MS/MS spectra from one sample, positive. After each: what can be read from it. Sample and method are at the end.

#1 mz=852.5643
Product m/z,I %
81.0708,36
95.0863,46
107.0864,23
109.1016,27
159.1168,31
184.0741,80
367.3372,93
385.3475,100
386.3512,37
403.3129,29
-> Low-mass fragments fit 159.1168 C12H15+, 109.1016 C8H13+, 107.0864 C8H11+, 95.0863 C7H11+, 81.0708 C6H9+. No confident formula. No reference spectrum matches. Retention 14.4 min.

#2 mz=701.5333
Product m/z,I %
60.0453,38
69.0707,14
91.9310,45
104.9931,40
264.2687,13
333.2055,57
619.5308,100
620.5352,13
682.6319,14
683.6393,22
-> Low-mass fragments fit 69.0707 C5H9+, 60.0453 C2H6NO+. No confident formula. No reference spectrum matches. Retention 14.4 min.

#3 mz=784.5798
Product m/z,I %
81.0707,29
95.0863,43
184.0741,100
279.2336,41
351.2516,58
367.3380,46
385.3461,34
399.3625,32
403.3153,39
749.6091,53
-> Low-mass fragments fit 95.0863 C7H11+, 81.0707 C6H9+. No confident formula. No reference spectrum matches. Retention 14.5 min.

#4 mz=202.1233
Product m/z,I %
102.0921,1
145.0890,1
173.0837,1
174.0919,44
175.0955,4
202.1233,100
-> Tentatively 6-ethoxy-2,4-dimethylquinoline, CCOc1ccc2nc(C)cc(C)c2c1 (C13H15NO, [M+H]+). Class: Quinolines and derivatives. (p = 0.67). Retention 14.5 min.
Ranked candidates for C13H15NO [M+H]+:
- 6-ethoxy-2,4-dimethylquinoline, CCOc1ccc2nc(C)cc(C)c2c1: 0.67
- none of these: 0.33
Peaks:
- 174.0919 C11H12NO+ loss of C2H4
- 202.1233 C13H16NO+ (precursor)

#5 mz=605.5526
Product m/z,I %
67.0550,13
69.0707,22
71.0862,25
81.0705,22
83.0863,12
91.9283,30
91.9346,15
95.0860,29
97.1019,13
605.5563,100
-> Tentative composition C39H73O4+. Class: Glycerolipids. (p = 0.83). Retention 14.5 min.
Peaks:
- 67.0550 C5H7+
- 69.0707 C5H9+
- 71.0862 C5H11+
- 81.0705 C6H9+
- 83.0863 C6H11+
- 95.0860 C7H11+
- 97.1019 C7H13+
- 605.5563 C39H73O4+ (precursor)

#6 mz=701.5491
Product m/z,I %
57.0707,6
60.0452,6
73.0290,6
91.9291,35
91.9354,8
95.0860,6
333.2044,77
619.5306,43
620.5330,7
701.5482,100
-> Tentative composition C45H74NaO4+. This ion alone may not settle the call. Retention 14.5 min.

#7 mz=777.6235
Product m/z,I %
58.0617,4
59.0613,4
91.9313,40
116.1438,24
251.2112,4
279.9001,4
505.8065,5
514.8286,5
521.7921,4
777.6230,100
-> Low-mass fragments fit 116.1438 C7H18N+, 59.0613 C2H7N2+. No confident formula. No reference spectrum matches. Retention 14.5 min.

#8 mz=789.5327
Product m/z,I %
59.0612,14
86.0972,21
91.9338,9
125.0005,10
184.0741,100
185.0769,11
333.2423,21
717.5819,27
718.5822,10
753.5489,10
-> Low-mass fragments fit 86.0972 C5H12N+, 59.0612 C2H7N2+. No confident formula. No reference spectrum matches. Retention 14.5 min.

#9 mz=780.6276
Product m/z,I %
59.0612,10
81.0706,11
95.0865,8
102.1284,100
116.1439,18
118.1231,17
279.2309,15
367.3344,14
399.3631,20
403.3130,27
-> Low-mass fragments fit 118.1231 C6H16NO+, 116.1439 C7H18N+, 102.1284 C6H16N+, 95.0865 C7H11+, 81.0706 C6H9+, 59.0612 C2H7N2+. No confident formula. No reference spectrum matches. Retention 14.5 min.

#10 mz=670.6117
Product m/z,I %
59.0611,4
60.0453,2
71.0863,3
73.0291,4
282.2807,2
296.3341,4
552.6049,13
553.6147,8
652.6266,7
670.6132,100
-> Composition C42H81NNaO3+; not identified further. This ion alone may not settle the call. Retention 14.6 min.

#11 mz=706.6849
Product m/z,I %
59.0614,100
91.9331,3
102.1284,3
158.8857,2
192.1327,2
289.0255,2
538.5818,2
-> Low-mass fragments fit 59.0614 C2H7N2+. Candidate ion formulas, none certain: C44H88N3O3+, score 0.35. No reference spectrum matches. Retention 14.6 min.

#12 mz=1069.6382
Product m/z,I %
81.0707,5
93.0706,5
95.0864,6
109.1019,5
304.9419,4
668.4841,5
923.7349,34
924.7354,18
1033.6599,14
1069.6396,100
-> Mass differences fit HCl to 1033.6599. Low-mass fragments fit 109.1019 C8H13+, 95.0864 C7H11+, 93.0706 C7H9+, 81.0707 C6H9+. No confident formula. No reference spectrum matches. Retention 14.6 min.

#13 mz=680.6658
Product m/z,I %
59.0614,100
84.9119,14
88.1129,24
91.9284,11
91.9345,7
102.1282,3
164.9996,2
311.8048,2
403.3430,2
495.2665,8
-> Low-mass fragments fit 88.1129 C5H14N+, 59.0614 C2H7N2+. Candidate ion formulas, none certain: C42H86N3O3+, score 0.08. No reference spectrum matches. Retention 14.6 min.

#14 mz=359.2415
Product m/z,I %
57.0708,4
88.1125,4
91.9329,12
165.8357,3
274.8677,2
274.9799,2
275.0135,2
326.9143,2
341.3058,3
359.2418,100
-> Composition C17H36NaO6+; not identified further. This ion alone may not settle the call. Retention 14.6 min.

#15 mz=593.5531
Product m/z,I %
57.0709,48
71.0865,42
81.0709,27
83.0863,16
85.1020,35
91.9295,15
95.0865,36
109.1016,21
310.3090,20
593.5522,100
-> Tentative composition C38H73O4+. Retention 14.6 min.
Peaks:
- 57.0709 C4H9+
- 71.0865 C5H11+
- 81.0709 C6H9+
- 83.0863 C6H11+
- 85.1020 C6H13+
- 95.0865 C7H11+
- 109.1016 C8H13+
- 593.5522 C38H73O4+ (precursor)

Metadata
Species: Homo sapiens
MS platform: Q-Exactive
Preparation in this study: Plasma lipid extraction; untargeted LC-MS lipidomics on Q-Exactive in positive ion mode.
Clinical group: early-stage lung cancer
Method: positive mode LC-MS, Q-Exactive
Material: plasma
Title: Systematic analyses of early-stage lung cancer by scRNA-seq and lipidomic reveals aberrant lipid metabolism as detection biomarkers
